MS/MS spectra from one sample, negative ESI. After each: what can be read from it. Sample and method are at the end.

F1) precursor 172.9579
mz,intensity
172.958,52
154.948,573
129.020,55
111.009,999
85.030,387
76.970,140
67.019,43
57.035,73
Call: Likely inorganic or metal-containing ion. This scan alone may not settle the call. The spectrum may be mixed. Elutes at 8.3 min. Energy setting: 77.

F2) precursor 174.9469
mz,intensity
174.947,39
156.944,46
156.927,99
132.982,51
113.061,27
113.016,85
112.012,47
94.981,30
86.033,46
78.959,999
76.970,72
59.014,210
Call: Likely inorganic or metal-containing ion. Elutes at 8.3 min. Energy setting: 77.

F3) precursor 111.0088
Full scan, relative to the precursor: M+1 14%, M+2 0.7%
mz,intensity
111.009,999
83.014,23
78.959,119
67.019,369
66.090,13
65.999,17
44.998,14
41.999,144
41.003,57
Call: Tentatively 2-Furoic acid, O=C(O)c1ccco1 (C5H4O3, [M-H]-). Elutes at 8.3 min. Energy setting: 77.
Peak formulas, by exact mass: 41.003 C2HO- (C3H2O2 lost) | 67.019 C4H3O- (CO2 lost) | 83.014 C4H3O2- (CO lost) | 111.009 precursor
Possible structures for C5H4O3 [M-H]- (probability): 2-Furoic acid, O=C(O)c1ccco1, p=0.52 | 4-hydroxy-5-methylidenefuran-2-one, C=C1OC(=O)C=C1O, p=0.07 | Citraconic anhydride, CC1=CC(=O)OC1=O, p=0.06 | 3-Furoic acid, O=C(O)c1ccoc1, p=0.05 | something else, p=0.30

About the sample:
Source: Mus musculus
MS platform: Thermo orbitrap exploris 240
Preparation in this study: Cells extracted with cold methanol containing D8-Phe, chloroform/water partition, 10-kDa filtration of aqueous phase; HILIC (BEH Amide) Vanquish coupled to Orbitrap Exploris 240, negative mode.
This injection: treatment: 13C-labelled BCAA (Leu, Ile, Val) tracer; genotype: control (empty vector); material: differentiated brown adipocytes; time: 24 h; Cell
Title: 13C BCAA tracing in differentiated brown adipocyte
